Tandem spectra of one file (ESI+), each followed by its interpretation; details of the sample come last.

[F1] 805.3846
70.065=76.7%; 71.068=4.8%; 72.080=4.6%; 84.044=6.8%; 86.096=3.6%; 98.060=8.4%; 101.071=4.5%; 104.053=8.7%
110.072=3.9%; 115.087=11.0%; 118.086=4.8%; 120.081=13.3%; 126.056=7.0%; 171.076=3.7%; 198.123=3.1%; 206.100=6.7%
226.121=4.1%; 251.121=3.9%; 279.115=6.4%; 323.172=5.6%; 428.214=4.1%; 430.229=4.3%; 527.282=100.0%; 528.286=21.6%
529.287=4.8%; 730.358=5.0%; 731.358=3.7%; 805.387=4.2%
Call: Fragments with one fitting formula: 126.056 C6H8NO2+, 120.081 C8H10N+, 115.087 C5H11N2O+, 98.060 C5H8NO+, 84.044 C4H6NO+, 70.065 C4H8N+. Commonly read as 70.065 (proline immonium), though other structures fit. Eluted at 520 s.

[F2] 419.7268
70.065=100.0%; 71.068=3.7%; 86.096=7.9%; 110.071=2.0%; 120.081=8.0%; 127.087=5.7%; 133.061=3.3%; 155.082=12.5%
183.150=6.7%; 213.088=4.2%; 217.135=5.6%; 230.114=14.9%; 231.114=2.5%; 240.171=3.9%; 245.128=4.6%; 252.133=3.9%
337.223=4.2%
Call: Fragments with one fitting formula: 155.082 C7H11N2O2+, 127.087 C6H11N2O+, 120.081 C8H10N+, 86.096 C5H12N+, 70.065 C4H8N+. Commonly read as 70.065 (proline immonium), though other structures fit. Eluted at 520 s.

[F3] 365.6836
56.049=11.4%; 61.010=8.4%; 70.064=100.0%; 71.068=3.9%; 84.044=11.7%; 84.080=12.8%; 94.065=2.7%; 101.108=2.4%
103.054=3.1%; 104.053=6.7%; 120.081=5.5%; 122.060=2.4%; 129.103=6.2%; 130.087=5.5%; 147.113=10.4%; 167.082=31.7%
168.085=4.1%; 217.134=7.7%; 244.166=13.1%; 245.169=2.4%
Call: Fragments with one fitting formula: 147.113 C6H15N2O2+, 130.087 C6H12NO2+, 129.103 C6H13N2O+, 120.081 C8H10N+, 84.080 C5H10N+, 84.044 C4H6NO+, 70.064 C4H8N+, 56.049 C3H6N+. Commonly read as 70.064 (proline immonium), though other structures fit. Eluted at 520 s.

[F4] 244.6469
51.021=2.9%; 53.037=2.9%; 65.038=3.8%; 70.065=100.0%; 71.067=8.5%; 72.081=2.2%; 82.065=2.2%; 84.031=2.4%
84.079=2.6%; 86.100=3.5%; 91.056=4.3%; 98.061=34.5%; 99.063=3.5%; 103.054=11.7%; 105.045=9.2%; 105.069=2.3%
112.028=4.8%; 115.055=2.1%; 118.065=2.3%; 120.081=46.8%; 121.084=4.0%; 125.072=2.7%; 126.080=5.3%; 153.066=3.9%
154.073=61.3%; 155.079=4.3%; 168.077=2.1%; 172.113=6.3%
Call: Unknown. Eluted at 520 s.

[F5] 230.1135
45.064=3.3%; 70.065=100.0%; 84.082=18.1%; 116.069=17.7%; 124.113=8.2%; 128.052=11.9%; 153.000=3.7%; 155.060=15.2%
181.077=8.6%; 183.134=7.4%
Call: Tentatively H-Gly-Gly-Pro-OH, NCC(=O)NCC(=O)N1CCCC1C(=O)O or a related isomer (C9H15N3O4, [M+H]+). Likely class: Carboxylic acids and derivatives. (p = 0.57). Eluted at 522 s.
Peaks: 124.113 C8H14N+ | 84.082 C5H10N+ | 70.065 C4H8N+
Chance of each structure for C9H15N3O4 [M+H]+: H-Gly-Gly-Pro-OH, NCC(=O)NCC(=O)N1CCCC1C(=O)O, p=0.57 | other, p=0.43

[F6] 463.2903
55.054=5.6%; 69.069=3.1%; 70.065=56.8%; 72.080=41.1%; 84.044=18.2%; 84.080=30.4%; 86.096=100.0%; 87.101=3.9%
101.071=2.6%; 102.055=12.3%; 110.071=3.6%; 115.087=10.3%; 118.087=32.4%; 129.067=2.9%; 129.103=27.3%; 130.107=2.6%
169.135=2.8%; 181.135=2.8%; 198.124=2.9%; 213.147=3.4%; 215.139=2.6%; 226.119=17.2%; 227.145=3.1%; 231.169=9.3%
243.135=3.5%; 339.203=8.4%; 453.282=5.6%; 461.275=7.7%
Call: Fragments with one fitting formula: 129.103 C6H13N2O+, 118.087 C5H12NO2+, 115.087 C5H11N2O+, 102.055 C4H8NO2+, 86.096 C5H12N+, 84.080 C5H10N+, 84.044 C4H6NO+, 72.080 C4H10N+, 70.065 C4H8N+, 55.054 C4H7+. Commonly read as 86.096 (leucine or isoleucine immonium), 84.080 (lysine or pipecolate immonium), 84.044 (glutamate or glutamine fragment), though other structures fit. Eluted at 522 s.

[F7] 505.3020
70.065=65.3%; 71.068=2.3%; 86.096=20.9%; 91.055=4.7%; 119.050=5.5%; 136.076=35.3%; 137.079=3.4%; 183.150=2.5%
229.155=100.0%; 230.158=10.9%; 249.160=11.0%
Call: Tentatively CCC(C)C(NC(=O)C1CCCN1C(=O)C(NC(=O)C(N)Cc1ccc(O)cc1)C(C)CC)C(=O)O or a related isomer (C26H40N4O6, [M+H]+). (p = 0.53). Eluted at 523 s.
Peaks: 249.160 C14H21N2O2+ | 229.155 C11H21N2O3+ | 136.076 C8H10NO+ | 119.050 C8H7O+ | 91.055 C7H7+ | 86.096 C5H12N+ | 70.065 C4H8N+

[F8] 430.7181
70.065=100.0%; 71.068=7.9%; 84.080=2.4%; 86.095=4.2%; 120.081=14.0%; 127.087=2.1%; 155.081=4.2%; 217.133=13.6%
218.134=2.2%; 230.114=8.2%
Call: Fragments with one fitting formula: 120.081 C8H10N+, 70.065 C4H8N+. Commonly read as 70.065 (proline immonium), though other structures fit. Eluted at 524 s.

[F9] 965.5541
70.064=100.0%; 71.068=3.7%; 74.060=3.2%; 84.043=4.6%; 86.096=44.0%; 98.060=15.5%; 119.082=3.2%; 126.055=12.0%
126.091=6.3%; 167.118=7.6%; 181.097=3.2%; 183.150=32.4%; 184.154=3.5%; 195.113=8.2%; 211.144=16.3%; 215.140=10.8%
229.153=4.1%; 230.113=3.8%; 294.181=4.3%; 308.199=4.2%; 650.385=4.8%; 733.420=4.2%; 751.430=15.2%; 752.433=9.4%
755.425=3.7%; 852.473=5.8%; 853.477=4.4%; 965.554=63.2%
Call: Fragments with one fitting formula: 126.055 C6H8NO2+, 98.060 C5H8NO+, 86.096 C5H12N+, 70.064 C4H8N+. Commonly read as 86.096 (leucine or isoleucine immonium), 70.064 (proline immonium), though other structures fit. Eluted at 525 s.

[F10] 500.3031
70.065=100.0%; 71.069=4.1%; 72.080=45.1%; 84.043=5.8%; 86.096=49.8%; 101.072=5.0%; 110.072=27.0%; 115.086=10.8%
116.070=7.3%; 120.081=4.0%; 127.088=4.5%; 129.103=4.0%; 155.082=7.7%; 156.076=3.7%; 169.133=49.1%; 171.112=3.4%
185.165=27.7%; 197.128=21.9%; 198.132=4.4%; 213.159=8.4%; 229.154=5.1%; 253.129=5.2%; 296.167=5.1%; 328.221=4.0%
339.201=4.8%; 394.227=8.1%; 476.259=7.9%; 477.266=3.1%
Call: Fragments with one fitting formula: 155.082 C7H11N2O2+, 116.070 C5H10NO2+, 115.086 C5H11N2O+, 86.096 C5H12N+, 72.080 C4H10N+, 70.065 C4H8N+. Commonly read as 86.096 (leucine or isoleucine immonium), 70.065 (proline immonium), though other structures fit. Eluted at 525 s.

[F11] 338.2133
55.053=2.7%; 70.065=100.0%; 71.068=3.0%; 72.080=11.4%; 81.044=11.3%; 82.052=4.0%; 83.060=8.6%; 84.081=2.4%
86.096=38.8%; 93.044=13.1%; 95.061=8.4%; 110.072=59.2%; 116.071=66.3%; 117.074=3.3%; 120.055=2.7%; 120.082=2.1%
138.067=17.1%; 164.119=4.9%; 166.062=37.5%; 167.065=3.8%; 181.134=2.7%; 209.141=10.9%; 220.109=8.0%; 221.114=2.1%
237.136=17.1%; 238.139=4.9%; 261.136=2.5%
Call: Fragments with one fitting formula: 116.071 C5H10NO2+, 95.061 C5H7N2+, 93.044 C5H5N2+, 86.096 C5H12N+, 83.060 C4H7N2+, 81.044 C4H5N2+, 72.080 C4H10N+, 70.065 C4H8N+. Commonly read as 86.096 (leucine or isoleucine immonium), 70.065 (proline immonium), though other structures fit. Eluted at 526 s.

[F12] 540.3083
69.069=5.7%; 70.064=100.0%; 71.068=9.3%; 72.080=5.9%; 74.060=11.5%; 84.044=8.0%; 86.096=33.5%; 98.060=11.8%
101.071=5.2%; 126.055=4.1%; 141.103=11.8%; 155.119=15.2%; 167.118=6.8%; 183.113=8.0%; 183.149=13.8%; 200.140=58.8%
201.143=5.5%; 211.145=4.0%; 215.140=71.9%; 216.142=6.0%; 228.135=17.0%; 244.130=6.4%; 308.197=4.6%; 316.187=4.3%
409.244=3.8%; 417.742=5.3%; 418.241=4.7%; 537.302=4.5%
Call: Fragments with one fitting formula: 141.103 C7H13N2O+, 101.071 C4H9N2O+, 98.060 C5H8NO+, 86.096 C5H12N+, 84.044 C4H6NO+, 74.060 C3H8NO+, 72.080 C4H10N+, 70.064 C4H8N+. Commonly read as 86.096 (leucine or isoleucine immonium), 70.064 (proline immonium), though other structures fit. Eluted at 527 s.

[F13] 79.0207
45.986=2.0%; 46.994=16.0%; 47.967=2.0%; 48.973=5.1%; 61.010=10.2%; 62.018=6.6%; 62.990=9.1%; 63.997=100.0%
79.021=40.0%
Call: Likely Dimethyl sulfoxide, C[S+](C)[O-] (C2H6OS, [M+H]+). (p = 0.78). Eluted at 528 s.
Peaks: 79.021 precursor | 62.990 CH3OS+ | 61.010 C2H5S+ | 46.994 CH3S+
Chance of each structure for C2H6OS [M+H]+: Dimethyl sulfoxide, C[S+](C)[O-], p=0.78 | other, p=0.22

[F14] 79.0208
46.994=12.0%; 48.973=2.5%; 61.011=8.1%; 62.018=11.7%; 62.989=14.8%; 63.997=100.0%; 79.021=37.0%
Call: Likely Dimethyl sulfoxide, C[S+](C)[O-] (C2H6OS, [M+H]+). (p = 0.78). Eluted at 528 s.
Peaks: 79.021 precursor | 62.989 CH3OS+ | 61.011 C2H5S+ | 46.994 CH3S+
Chance of each structure for C2H6OS [M+H]+: Dimethyl sulfoxide, C[S+](C)[O-], p=0.78 | other, p=0.22

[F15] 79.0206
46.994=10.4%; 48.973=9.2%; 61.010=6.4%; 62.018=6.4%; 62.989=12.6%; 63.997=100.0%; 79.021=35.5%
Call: Likely Dimethyl sulfoxide, C[S+](C)[O-] (C2H6OS, [M+H]+). (p = 0.78). Eluted at 529 s.
Peaks: 79.021 precursor | 61.010 C2H5S+ | 46.994 CH3S+
Chance of each structure for C2H6OS [M+H]+: Dimethyl sulfoxide, C[S+](C)[O-], p=0.78 | other, p=0.22

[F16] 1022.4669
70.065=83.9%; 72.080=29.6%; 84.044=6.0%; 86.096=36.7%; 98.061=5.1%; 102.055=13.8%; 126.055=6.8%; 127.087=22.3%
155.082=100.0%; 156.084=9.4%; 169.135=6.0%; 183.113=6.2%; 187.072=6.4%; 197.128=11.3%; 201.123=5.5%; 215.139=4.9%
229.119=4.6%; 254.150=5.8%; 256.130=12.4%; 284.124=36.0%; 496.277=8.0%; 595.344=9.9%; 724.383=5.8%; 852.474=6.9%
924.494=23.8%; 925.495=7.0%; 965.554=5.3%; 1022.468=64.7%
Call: Losses from the precursor: H3PO4 to 924.494. Fragments with one fitting formula: 155.082 C7H11N2O2+, 127.087 C6H11N2O+, 126.055 C6H8NO2+, 102.055 C4H8NO2+, 98.061 C5H8NO+, 84.044 C4H6NO+, 70.065 C4H8N+. Commonly read as 70.065 (proline immonium), though other structures fit. Eluted at 529 s.

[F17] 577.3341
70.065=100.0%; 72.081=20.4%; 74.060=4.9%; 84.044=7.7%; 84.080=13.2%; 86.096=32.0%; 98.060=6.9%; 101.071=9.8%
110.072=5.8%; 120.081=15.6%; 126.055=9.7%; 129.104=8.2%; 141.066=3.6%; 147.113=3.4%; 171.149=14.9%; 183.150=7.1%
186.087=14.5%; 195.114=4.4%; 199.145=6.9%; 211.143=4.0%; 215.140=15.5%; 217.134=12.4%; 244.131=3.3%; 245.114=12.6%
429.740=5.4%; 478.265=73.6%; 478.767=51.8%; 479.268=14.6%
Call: Fragments with one fitting formula: 120.081 C8H10N+, 101.071 C4H9N2O+, 98.060 C5H8NO+, 86.096 C5H12N+, 84.080 C5H10N+, 84.044 C4H6NO+, 72.081 C4H10N+, 70.065 C4H8N+. Commonly read as 120.081 (phenylalanine immonium), 86.096 (leucine or isoleucine immonium), 70.065 (proline immonium), though other structures fit. Eluted at 530 s.

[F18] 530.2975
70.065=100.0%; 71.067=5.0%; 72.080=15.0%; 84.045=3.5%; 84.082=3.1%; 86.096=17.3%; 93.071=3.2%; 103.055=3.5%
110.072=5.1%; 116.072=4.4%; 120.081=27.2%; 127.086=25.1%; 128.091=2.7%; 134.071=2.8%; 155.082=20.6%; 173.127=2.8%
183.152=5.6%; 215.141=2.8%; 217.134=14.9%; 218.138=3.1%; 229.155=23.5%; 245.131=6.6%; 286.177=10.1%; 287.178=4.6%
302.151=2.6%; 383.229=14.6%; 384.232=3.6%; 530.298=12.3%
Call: Tentatively CCC(C)C(NC(=O)C1CCCN1C(=O)CNC(=O)C1CCCN1C(=O)C(N)Cc1ccccc1)C(=O)O or a related isomer (C27H39N5O6, [M+H]+). Likely class: Polypeptides. (p = 0.53). Eluted at 532 s.
Peaks: 530.298 precursor | 383.229 C18H31N4O5+ | 286.177 C13H24N3O4+ | 229.155 C11H21N2O3+ | 217.134 C13H17N2O+ | 155.082 C7H11N2O2+ | 127.086 C6H11N2O+ | 120.081 C8H10N+ | 110.072 C5H8N3+ | 86.096 C5H12N+ | 72.080 C4H10N+ | 70.065 C4H8N+
Chance of each structure for C27H39N5O6 [M+H]+: CCC(C)C(NC(=O)C1CCCN1C(=O)CNC(=O)C1CCCN1C(=O)C(N)Cc1ccccc1)C(=O)O, p=0.40 | CC(C)CC(NC(=O)C1CCCN1C(=O)CNC(=O)C1CCCN1C(=O)C(N)Cc1ccccc1)C(=O)O (in silico), p=0.04 | other, p=0.56

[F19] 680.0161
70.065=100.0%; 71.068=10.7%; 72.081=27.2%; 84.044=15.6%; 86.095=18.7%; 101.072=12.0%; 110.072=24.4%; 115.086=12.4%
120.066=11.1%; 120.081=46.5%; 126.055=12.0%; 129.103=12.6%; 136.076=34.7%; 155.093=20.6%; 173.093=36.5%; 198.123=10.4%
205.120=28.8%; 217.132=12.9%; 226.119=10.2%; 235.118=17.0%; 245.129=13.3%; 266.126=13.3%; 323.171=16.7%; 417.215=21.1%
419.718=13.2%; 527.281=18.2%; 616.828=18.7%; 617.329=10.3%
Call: Fragments with one fitting formula: 173.093 C7H13N2O3+, 155.093 C6H11N4O+, 136.076 C8H10NO+, 120.081 C8H10N+, 120.066 C4H10NO3+, 110.072 C5H8N3+, 72.081 C4H10N+, 70.065 C4H8N+. Commonly read as 136.076 (tyrosine immonium), 120.081 (phenylalanine immonium), 110.072 (histidine immonium), though other structures fit. Eluted at 532 s.

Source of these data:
Sample origin: Pseudomonas aeruginosa
Acquired on: timsTOF Pro
Medium: LB medium
Extract: methanol
Time: grown to OD600 about 2
Strain: isolate F2224
Material: bacterial cell pellet
Method: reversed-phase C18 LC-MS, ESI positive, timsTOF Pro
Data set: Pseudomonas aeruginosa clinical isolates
Keywords: Pseudomonas aeruginosa
Repository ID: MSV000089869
